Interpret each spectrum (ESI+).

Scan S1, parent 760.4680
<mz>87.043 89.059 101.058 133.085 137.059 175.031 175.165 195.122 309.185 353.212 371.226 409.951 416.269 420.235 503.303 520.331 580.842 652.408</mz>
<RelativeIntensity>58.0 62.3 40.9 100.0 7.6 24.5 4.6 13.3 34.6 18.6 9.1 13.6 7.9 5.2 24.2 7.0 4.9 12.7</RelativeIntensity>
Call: By mass alone: 89.059 C4H9O2+, 87.043 C4H7O2+. Often a marker: 89.059 (polyethylene glycol unit); isomers are possible. RT 41 s.

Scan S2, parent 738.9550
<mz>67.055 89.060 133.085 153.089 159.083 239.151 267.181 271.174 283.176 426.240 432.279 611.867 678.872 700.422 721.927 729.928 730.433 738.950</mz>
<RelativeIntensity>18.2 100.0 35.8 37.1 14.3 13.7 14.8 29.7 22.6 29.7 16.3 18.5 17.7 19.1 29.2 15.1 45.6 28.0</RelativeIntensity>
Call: By mass alone: 89.060 C4H9O2+, 67.055 C5H7+. Often a marker: 89.060 (polyethylene glycol unit); isomers are possible. RT 43 s.

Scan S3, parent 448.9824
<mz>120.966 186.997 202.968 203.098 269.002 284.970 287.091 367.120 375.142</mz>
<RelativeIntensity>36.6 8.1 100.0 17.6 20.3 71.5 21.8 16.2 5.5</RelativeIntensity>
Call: Reads as inorganic or metal-containing ion. RT 46 s.

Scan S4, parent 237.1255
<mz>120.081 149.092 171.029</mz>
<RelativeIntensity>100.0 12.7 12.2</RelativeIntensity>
<ion>"C8H10N+" "C5H13N2O3+ (loss of C7H4)" ""</ion>
Call: Likely formula C12H16N2O3 ([M+H]+, ion C12H17N2O3+). RT 50 s.

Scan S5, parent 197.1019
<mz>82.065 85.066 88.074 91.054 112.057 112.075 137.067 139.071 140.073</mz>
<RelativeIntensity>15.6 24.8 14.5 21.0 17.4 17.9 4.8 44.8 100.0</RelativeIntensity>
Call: By mass alone: 82.065 C5H8N+. RT 60 s.

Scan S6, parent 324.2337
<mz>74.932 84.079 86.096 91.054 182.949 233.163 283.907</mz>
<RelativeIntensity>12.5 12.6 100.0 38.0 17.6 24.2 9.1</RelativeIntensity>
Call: By mass alone: 91.054 C7H7+, 86.096 C5H12N+. Often a marker: 91.054 (benzyl or tropylium), 86.096 (leucine or isoleucine immonium); isomers are possible. Ranked ion formulas (unconfirmed): C22H30NO+ (46% of fragment height). RT 67 s.

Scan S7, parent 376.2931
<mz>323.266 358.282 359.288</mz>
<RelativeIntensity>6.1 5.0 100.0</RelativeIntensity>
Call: No confident match or formula. RT 157 s.

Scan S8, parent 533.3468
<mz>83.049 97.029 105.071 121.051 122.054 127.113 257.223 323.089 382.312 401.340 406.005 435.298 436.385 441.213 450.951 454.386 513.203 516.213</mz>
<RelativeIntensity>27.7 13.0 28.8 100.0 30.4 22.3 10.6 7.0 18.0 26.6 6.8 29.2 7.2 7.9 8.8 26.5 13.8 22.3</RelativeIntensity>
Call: By mass alone: 105.071 C8H9+, 97.029 C5H5O2+, 83.049 C5H7O+. RT 159 s.

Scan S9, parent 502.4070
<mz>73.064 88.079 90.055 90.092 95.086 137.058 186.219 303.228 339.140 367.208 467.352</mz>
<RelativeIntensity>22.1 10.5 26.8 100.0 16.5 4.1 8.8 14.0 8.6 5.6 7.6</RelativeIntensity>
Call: By mass alone: 95.086 C7H11+, 90.092 C4H12NO+, 90.055 C3H8NO2+. RT 159 s.

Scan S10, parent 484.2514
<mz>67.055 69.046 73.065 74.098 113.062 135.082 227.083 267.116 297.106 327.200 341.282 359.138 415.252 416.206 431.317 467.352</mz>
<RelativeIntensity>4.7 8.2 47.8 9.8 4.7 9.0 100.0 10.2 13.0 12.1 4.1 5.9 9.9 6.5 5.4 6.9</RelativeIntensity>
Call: By mass alone: 73.065 C4H9O+. Ranked ion formulas (unconfirmed): C23H38N3O6S+ (73% of fragment height). RT 160 s.

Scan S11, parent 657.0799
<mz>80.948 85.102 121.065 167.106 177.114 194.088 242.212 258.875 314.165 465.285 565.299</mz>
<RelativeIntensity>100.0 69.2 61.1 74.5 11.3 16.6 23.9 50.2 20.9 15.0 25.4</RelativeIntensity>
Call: By mass alone: 121.065 C8H9O+, 85.102 C6H13+. RT 165 s.

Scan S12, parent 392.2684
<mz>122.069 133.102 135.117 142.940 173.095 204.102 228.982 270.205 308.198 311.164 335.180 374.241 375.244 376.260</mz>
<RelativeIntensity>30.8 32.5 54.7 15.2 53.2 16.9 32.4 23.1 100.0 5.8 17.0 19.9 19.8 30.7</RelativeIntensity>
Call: Ranked ion formulas (unconfirmed): C19H38NO7+ (52% of fragment height). If right, neutral C19H34O7, [M+NH4]+. Under C19H38NO7+: assigned ions: 270.205 C15H28NO3+, 204.102 C12H14NO2+, 173.095 C12H13O+, 135.117 C10H15+, 133.102 C10H13+. RT 167 s.

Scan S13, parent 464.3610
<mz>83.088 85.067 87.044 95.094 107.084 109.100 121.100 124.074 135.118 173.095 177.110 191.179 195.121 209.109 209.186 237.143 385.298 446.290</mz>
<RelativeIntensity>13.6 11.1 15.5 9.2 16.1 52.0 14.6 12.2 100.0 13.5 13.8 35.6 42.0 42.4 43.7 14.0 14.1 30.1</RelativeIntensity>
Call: By mass alone: 135.118 C10H15+, 87.044 C4H7O2+. RT 172 s.

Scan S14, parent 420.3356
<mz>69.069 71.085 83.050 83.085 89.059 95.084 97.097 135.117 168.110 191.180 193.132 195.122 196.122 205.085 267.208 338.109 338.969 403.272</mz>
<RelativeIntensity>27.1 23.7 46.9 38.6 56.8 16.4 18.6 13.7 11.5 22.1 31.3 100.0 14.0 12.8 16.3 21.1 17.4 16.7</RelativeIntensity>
<ion>"C5H9+" "C5H11+" "C5H7O+" "C6H11+" "" "" "" "C10H15+" "" "C14H23+" "" "C8H19O5+" "" "" "" "" "" ""</ion>
Call: Ion formula probably C22H46NO6+. RT 173 s.
Candidates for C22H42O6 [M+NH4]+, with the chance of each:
- Span 40, CCCCCCCCCCCCCCCC(=O)OCC(O)C1OCC(O)C1O (0.24)
- not listed (0.76)

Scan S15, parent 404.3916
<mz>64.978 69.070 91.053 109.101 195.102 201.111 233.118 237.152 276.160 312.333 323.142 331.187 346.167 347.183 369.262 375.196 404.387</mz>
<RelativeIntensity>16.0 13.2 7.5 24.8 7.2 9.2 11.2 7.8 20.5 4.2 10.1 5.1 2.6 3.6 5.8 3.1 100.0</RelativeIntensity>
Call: By mass alone: 109.101 C8H13+, 69.070 C5H9+. RT 176 s.

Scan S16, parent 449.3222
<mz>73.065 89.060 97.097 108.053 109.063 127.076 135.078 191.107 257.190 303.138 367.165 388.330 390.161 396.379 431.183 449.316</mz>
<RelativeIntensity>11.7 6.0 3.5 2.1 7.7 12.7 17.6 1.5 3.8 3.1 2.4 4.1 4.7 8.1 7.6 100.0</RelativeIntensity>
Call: By mass alone: 127.076 C7H11O2+, 89.060 C4H9O2+, 73.065 C4H9O+. Often a marker: 89.060 (polyethylene glycol unit); isomers are possible. RT 178 s.

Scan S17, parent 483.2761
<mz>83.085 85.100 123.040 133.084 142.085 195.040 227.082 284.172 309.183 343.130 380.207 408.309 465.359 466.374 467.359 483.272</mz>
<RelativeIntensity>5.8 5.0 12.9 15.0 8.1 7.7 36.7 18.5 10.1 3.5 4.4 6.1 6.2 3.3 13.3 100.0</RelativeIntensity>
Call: Ion formula probably C27H40NaO6+. Another ion of the same compound would help confirm this. RT 179 s.

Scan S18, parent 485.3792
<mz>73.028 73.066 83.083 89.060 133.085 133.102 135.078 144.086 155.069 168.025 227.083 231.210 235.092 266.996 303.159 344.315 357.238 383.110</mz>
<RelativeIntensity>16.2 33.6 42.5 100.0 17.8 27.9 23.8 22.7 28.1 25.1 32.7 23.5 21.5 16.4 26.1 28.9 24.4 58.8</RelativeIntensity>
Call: By mass alone: 133.102 C10H13+, 89.060 C4H9O2+, 73.028 C3H5O2+. Often a marker: 89.060 (polyethylene glycol unit); isomers are possible. RT 181 s.

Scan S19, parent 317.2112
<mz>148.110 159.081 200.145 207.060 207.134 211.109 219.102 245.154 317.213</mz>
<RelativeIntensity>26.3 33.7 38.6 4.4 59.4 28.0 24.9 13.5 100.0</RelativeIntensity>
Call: Ion formula probably C20H29O3+. A better scan would help confirm this. RT 183 s.

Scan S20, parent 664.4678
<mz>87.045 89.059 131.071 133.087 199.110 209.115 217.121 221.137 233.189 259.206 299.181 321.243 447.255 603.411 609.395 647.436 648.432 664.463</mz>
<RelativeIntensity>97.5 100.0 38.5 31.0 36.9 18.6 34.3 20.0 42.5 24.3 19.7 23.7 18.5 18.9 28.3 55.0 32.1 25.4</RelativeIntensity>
<ion>"C4H7O2+" "C4H9O2+" "C6H11O3+" "C6H13O3+" "" "" "C14H17O2+" "C10H21O5+" "C16H25O+" "C18H27O+" "C23H23+" "C20H33O3+" "" "C32H59O10+ (loss of C2H7NO)" "" "C34H63O11+ (loss of NH3)" "C33H62NO11+ (loss of CH4)" "precursor"</ion>
Call: Ion formula probably C34H66NO11+. RT 185 s.

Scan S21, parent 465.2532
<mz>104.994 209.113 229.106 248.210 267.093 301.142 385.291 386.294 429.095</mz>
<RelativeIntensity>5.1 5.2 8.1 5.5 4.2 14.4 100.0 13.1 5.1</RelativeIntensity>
<ion>"" "" "" "" "" "C13H26NaO4S+" "C20H42NaO5+ (loss of SO3)" "" ""</ion>
Call: Likely formula C20H42O8S ([M+Na]+, ion C20H42NaO8S+). RT 186 s.
Candidates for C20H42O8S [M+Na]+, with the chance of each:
- CCCCCCCCCCCCOCCOCCOCCOCCOS(=O)(=O)O (0.23)
- not listed (0.77)

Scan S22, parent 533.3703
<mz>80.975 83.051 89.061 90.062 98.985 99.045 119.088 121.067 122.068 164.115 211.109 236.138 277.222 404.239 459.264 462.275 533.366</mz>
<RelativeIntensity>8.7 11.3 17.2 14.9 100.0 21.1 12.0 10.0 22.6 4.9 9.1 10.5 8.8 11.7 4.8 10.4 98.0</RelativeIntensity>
<ion>"" "" "C4H9O2+" "" "" "" "" "" "" "" "" "" "" "" "" "" "precursor"</ion>
Call: [M+Na]+ of C26H54O9; a weak lead is CCCCCCCCCCOCCOCCOCCOCCOCCOCCOCCOCCO or something close to it. Another ion of the same compound would help confirm this. RT 189 s.

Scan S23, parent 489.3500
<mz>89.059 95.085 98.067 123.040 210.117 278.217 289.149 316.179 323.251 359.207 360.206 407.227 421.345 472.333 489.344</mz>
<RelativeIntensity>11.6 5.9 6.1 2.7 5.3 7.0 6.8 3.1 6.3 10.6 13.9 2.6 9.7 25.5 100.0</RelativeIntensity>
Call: By mass alone: 95.085 C7H11+, 89.059 C4H9O2+. Often a marker: 89.059 (polyethylene glycol unit); isomers are possible. RT 189 s.

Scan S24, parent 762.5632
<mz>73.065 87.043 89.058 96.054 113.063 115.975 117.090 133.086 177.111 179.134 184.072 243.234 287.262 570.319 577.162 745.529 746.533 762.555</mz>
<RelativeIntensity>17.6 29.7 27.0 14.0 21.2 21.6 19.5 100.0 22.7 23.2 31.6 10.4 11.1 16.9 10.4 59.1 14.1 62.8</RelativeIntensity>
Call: Mass differences fit NH3 to 745.529. RT 191 s.

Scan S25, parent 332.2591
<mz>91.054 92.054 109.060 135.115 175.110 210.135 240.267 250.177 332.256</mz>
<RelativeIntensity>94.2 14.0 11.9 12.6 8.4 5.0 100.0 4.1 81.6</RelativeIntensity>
<ion>"C7H7+" "" "" "" "C10H16NaO+" "" "C16H34N+ (loss of C3HNaO2)" "C13H25NNaO2+ (loss of C6H10)" "precursor"</ion>
Call: Likely formula C19H35NO2 ([M+Na]+, ion C19H35NNaO2+). Another ion of the same compound would help confirm this. RT 194 s.

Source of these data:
Instrument: 6560 Q-TOF LC/MS
Study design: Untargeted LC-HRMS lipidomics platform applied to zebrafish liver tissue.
Run type: pooled QC
Dataset: Lipidomics of zebrafish liver tissues
